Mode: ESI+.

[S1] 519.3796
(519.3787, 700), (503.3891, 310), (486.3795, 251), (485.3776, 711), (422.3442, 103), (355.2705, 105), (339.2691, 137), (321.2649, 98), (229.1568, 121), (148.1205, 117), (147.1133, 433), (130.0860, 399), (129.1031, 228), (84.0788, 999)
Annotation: Composition C30H51N2O5+; not identified further. Retention 230 s.

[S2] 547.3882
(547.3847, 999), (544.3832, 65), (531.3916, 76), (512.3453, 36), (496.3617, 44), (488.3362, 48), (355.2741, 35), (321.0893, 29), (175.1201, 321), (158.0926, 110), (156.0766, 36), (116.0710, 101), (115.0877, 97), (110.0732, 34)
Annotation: Best ion formula, uncertain: C30H51N4O5+. Likely class: Steroids and steroid derivatives. (p = 0.80). Retention 231 s.
Peak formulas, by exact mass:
- 115.0877 C5H11N2O+
- 116.0710 C5H10NO2+
- 156.0766 C6H10N3O2+
- 158.0926 C6H12N3O2+
- 175.1201 C6H15N4O2+
- 488.3362 C29H46NO5+
- 512.3453 C30H46N3O4+
- 547.3847 C30H51N4O5+ precursor

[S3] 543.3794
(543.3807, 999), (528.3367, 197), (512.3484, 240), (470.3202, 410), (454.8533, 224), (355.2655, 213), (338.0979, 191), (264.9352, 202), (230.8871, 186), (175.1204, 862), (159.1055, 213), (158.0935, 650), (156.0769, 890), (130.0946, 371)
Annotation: Best ion formula, uncertain: C30H52N2NaO5+. This scan alone may not settle the call. (p = 0.74). Retention 231 s.
Peak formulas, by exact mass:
- 158.0935 C9H13NNa+
- 175.1204 C9H16N2Na+
- 543.3807 C30H52N2NaO5+ precursor

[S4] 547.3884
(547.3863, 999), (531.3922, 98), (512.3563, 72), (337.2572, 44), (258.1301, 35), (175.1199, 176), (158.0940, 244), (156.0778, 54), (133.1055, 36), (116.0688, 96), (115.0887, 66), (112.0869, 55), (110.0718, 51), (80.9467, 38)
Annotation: Best ion formula, uncertain: C30H51N4O5+. (p = 0.80). Retention 232 s.
Peak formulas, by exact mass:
- 110.0718 C5H8N3+
- 112.0869 C5H10N3+
- 115.0887 C5H11N2O+
- 156.0778 C6H10N3O2+
- 158.0940 C6H12N3O2+
- 175.1199 C6H15N4O2+
- 258.1301 C19H16N+
- 337.2572 C24H33O+
- 512.3563 C30H46N3O4+
- 547.3863 C30H51N4O5+ precursor

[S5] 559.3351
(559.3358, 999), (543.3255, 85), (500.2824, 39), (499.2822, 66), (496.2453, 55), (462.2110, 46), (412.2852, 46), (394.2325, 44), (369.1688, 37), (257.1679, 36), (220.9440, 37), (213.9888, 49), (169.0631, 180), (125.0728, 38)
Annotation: Best ion formula, uncertain: C29H48N2NaO7+. This scan alone may not settle the call. (p = 0.87). Retention 235 s.
Peak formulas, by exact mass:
- 125.0728 C6H9N2O+
- 257.1679 C16H21N2O+
- 499.2822 C26H40N2NaO6+
- 559.3358 C29H48N2NaO7+ precursor

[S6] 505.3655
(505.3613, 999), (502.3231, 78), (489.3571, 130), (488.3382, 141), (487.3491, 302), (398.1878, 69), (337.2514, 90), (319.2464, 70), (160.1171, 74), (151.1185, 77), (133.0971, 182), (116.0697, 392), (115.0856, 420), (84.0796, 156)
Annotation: Best ion formula, uncertain: C29H49N2O5+. (p = 0.54). Retention 235 s.
Peak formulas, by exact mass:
- 84.0796 C5H10N+
- 115.0856 C5H11N2O+
- 116.0697 C5H10NO2+
- 133.0971 C5H13N2O2+
- 319.2464 C17H35O5+
- 337.2514 C19H33N2O3+
- 488.3382 C29H46NO5+
- 505.3613 C29H49N2O5+ precursor

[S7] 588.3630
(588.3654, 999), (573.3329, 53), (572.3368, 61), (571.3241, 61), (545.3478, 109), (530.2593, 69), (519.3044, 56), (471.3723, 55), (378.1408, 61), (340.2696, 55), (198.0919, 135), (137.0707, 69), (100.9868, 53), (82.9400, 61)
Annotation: C30H51N3NaO7+; most likely C30H51N3O7 as [M+Na]+. No structure assigned. This scan alone may not settle the call. (p = 0.76). Retention 236 s.
Peak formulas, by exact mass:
- 471.3723 C27H51O6+
- 572.3368 C29H47N3NaO7+
- 588.3654 C30H51N3NaO7+ precursor

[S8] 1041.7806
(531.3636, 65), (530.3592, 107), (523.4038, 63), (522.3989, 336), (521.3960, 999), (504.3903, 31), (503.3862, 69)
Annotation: Composition C60H105N4O10+; not identified further. Another ion of the same compound would help confirm this. Some main peaks are unassigned, so the spectrum may be mixed. Retention 248 s.

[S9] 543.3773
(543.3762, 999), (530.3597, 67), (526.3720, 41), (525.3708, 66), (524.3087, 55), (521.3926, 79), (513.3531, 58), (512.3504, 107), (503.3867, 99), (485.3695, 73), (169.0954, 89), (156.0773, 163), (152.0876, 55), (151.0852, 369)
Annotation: Best ion formula, uncertain: C30H52N2NaO5+. (p = 0.52). Retention 248 s.
Peak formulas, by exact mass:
- 151.0852 C6H12N2NaO+
- 169.0954 C6H14N2NaO2+
- 485.3695 C28H50N2NaO3+
- 525.3708 C30H50N2NaO4+
- 543.3762 C30H52N2NaO5+ precursor

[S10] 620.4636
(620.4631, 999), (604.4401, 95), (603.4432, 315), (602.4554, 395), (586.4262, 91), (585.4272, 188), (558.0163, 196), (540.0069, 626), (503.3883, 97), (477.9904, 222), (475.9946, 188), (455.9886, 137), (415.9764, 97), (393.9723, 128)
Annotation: C35H62N3O6+; most likely C35H61N3O6 as [M+H]+. No structure assigned. Retention 250 s.

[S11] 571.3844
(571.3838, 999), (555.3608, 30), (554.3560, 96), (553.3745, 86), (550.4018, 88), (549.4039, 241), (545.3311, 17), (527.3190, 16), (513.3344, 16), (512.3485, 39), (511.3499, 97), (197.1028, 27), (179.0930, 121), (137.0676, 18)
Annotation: Composition C30H52N4NaO5+; not identified further. (p = 0.99). Retention 250 s.
Peak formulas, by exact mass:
- 511.3499 C29H48N2NaO4+
- 513.3344 C28H46N2NaO5+
- 527.3190 C27H44N4NaO5+
- 553.3745 C30H50N4NaO4+
- 554.3560 C30H49N3NaO5+
- 571.3838 C30H52N4NaO5+ precursor

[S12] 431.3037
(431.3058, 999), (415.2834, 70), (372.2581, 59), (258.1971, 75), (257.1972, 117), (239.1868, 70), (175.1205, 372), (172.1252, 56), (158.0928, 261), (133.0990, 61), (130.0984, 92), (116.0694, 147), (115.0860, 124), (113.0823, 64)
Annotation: By mass alone: 116.0694 C5H10NO2+, 115.0860 C5H11N2O+. No confident formula. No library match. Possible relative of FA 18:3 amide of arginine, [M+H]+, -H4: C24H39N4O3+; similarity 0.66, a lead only. Retention 251 s.

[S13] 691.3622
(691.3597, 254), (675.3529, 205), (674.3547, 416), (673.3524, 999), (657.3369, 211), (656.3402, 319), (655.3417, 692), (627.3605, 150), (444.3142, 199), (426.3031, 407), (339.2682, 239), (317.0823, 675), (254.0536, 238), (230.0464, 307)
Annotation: Losses from the precursor: H2O to 673.3524, 2 H2O to 655.3417. No confident formula. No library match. Retention 256 s.

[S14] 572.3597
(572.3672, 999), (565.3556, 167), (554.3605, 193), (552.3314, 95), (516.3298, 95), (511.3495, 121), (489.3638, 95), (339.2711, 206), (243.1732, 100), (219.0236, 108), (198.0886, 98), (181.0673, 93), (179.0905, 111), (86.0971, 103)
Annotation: Likely Tyr-CA, CC(CCC(=O)NC(Cc1ccc(O)cc1)C(=O)O)C1CCC2C3C(O)CC4CC(O)CCC4(C)C3CC(O)C12C or a close isomer (C33H49NO7, [M+H]+). This scan alone may not settle the call. (p = 0.77). Retention 258 s.
Peak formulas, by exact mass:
- 86.0971 C5H12N+
- 179.0905 C7H15O5+
- 181.0673 C13H9O+
- 243.1732 C17H23O+
- 339.2711 C24H35O+
- 489.3638 C30H49O5+
- 511.3495 C32H47O5+
- 516.3298 C30H46NO6+
Ranked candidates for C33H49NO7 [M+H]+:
- Tyr-CA, CC(CCC(=O)NC(Cc1ccc(O)cc1)C(=O)O)C1CCC2C3C(O)CC4CC(O)CCC4(C)C3CC(O)C12C 30%
- not listed 70%

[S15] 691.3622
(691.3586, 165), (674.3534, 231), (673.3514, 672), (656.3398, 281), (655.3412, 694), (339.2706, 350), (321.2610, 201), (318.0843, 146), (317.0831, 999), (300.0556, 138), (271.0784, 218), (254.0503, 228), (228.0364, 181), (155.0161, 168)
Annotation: Losses from the precursor: H2O to 673.3514, 2 H2O to 655.3412. No confident formula. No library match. Retention 262 s.

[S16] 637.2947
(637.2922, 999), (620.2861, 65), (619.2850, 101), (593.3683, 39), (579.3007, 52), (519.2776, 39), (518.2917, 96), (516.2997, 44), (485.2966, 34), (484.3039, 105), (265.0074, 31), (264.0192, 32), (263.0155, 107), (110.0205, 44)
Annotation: Losses from the precursor: H2O to 619.2850. Ranked ion formulas (unconfirmed): C35H42FN2O8+ 0.64; C38H41N2O7+ 0.17. If right, neutral C35H41FN2O8, [M+H]+. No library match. Retention 264 s.

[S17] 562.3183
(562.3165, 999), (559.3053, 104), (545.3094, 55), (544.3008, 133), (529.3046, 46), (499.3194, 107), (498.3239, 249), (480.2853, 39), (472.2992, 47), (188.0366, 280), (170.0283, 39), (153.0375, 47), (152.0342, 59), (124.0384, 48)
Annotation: Best ion formula, uncertain: C29H49NNaO6S+. Retention 286 s.

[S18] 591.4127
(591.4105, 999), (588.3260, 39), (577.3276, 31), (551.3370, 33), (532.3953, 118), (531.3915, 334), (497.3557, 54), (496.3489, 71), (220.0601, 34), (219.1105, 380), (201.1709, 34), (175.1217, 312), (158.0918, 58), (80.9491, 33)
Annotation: Best ion formula, uncertain: C32H55N4O6+. (p = 0.56). Retention 287 s.
Peak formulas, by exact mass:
- 158.0918 C6H12N3O2+
- 201.1709 C9H21N4O+
- 219.1105 C7H15N4O4+
- 496.3489 C31H46NO4+
- 531.3915 C30H51N4O4+
- 591.4105 C32H55N4O6+ precursor

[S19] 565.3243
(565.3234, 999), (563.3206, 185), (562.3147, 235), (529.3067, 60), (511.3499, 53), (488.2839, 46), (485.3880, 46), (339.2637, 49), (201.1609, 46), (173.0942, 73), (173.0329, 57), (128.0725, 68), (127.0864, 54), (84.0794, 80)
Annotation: Losses from the precursor: 2 H2O to 529.3067. By mass alone: 84.0794 C5H10N+. No confident formula. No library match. Retention 289 s.

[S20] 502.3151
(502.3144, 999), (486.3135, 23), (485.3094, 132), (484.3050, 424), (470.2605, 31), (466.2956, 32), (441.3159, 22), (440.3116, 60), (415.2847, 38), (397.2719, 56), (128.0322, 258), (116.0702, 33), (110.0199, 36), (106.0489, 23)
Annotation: Likely Ser-DCA, CC(CCC(=O)NC(CO)C(=O)O)C1CCC2C3CCC4CC(O)CCC4(C)C3CC(O)C12C or a close isomer (C27H45NO6, [M+Na]+). Likely class: Steroids and steroid derivatives. (p = 0.76). Retention 290 s.
Peak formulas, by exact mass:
- 106.0489 C3H8NO3+
- 110.0199 C3H5NNaO2+
- 116.0702 C5H10NO2+
- 128.0322 C3H7NNaO3+
- 484.3050 C27H43NNaO5+
- 502.3144 C27H45NNaO6+ precursor

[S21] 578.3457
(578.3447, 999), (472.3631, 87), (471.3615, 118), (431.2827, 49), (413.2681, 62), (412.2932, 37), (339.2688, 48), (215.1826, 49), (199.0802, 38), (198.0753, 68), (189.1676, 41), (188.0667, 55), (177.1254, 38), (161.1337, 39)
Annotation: Best ion formula, uncertain: C33H49NNaO6+. This scan alone may not settle the call. (p = 0.78). Retention 317 s.
Peak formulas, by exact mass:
- 161.1337 C12H17+
- 177.1254 C10H18NaO+
- 215.1826 C16H23+
- 471.3615 C32H48NaO+
- 578.3447 C33H49NNaO6+ precursor

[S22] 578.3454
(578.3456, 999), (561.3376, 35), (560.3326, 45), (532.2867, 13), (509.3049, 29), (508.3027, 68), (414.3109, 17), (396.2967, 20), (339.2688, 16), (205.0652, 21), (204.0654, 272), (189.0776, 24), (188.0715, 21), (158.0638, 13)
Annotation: Best ion formula, uncertain: C33H49NNaO6+. (p = 0.80). Retention 325 s.
Peak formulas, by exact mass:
- 188.0715 C11H10NO2+
- 189.0776 C8H13O5+
- 560.3326 C33H47NNaO5+
- 578.3456 C33H49NNaO6+ precursor

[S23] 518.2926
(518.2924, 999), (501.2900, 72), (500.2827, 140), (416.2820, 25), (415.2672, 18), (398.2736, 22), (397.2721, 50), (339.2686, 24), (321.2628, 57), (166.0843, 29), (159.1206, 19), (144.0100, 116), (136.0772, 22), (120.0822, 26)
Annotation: Likely Cys-UDCA, CC(CCC(=O)NC(CS)C(=O)O)C1CCC2C3C(O)CC4CC(O)CCC4(C)C3CCC12C or a close isomer (C27H45NO5S, [M+Na]+). Likely class: Steroids and steroid derivatives. (p = 0.78). Retention 336 s.
Peak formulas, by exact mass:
- 120.0822 C8H10N+
- 136.0772 C8H10NO+
- 159.1206 C9H19S+
- 166.0843 C7H13NNaO2+
- 500.2827 C27H43NNaO4S+
- 518.2924 C27H45NNaO5S+ precursor
Ranked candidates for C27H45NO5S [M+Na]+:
- Cys-UDCA, CC(CCC(=O)NC(CS)C(=O)O)C1CCC2C3C(O)CC4CC(O)CCC4(C)C3CCC12C 31%
- Cys-DCA, CC(CCC(=O)NC(CS)C(=O)O)C1CCC2C3CCC4CC(O)CCC4(C)C3CC(O)C12C 11%
- not listed 58%

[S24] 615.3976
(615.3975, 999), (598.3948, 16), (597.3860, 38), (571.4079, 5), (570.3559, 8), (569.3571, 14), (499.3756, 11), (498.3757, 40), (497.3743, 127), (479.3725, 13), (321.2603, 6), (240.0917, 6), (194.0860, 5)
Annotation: Best ion formula, uncertain: C33H56N2NaO7+. (p = 0.58). Retention 338 s.
Peak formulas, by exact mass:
- 569.3571 C31H50N2NaO6+
- 571.4079 C32H56N2NaO5+
- 597.3860 C33H54N2NaO6+
- 615.3975 C33H56N2NaO7+ precursor

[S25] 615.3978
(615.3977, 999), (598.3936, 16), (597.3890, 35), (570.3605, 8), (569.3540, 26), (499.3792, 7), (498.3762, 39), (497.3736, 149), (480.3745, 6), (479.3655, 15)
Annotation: Best ion formula, uncertain: C33H56N2NaO7+. (p = 0.58). Retention 339 s.
Peak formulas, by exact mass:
- 569.3540 C31H50N2NaO6+
- 597.3890 C33H54N2NaO6+
- 615.3977 C33H56N2NaO7+ precursor

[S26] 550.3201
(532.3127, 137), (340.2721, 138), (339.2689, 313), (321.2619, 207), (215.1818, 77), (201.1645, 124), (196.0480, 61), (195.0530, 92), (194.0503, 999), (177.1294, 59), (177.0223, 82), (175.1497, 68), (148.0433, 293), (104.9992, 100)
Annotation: Losses from the precursor: H2O to 532.3127. Ranked ion formulas (unconfirmed): C30H48NO6S+ 0.20. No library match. Retention 367 s.

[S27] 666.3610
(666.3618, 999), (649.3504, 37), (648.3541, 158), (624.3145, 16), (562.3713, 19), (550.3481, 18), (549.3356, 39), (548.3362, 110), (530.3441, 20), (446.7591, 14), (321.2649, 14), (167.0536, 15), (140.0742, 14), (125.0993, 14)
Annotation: Best ion formula, uncertain: C36H53NNaO9+. Another ion of the same compound would help confirm this. (p = 0.77). Retention 374 s.
Peak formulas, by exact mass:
- 321.2649 C17H37O5+
- 530.3441 C29H49NNaO6+
- 550.3481 C32H49NNaO5+
- 624.3145 C33H47NNaO9+
- 648.3541 C36H51NNaO8+
- 666.3618 C36H53NNaO9+ precursor

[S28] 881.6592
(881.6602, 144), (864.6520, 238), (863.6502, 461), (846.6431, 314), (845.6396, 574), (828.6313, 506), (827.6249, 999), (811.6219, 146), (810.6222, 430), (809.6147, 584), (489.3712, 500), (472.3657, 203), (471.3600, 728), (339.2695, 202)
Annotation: Losses from the precursor: H2O to 863.6502, 2 H2O to 845.6396, 3 H2O to 827.6249. No confident formula. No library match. Retention 378 s.

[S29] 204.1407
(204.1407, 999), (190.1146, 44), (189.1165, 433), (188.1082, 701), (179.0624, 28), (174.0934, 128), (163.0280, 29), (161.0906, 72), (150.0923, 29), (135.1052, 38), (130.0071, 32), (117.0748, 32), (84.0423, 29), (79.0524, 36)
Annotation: C13H18NO+; most likely C13H17NO as [M+H]+. No structure assigned. This scan alone may not settle the call. (p = 0.80). Retention 380 s.
Peak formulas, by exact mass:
- 150.0923 C9H12NO+
- 174.0934 C11H12NO+
- 188.1082 C12H14NO+
- 204.1407 C13H18NO+ precursor

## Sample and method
MS platform: maXis
Run details: method: maXis Q-ToF LC-MS/MS; material: synthetic conjugated bile acid mixture (bile acids CA, CDCA, DCA, HDCA, UDCA, muricholic acids with amino acids); run type: standard
Project: Synthetic Conjugated Bile Acid Mixtures qtof
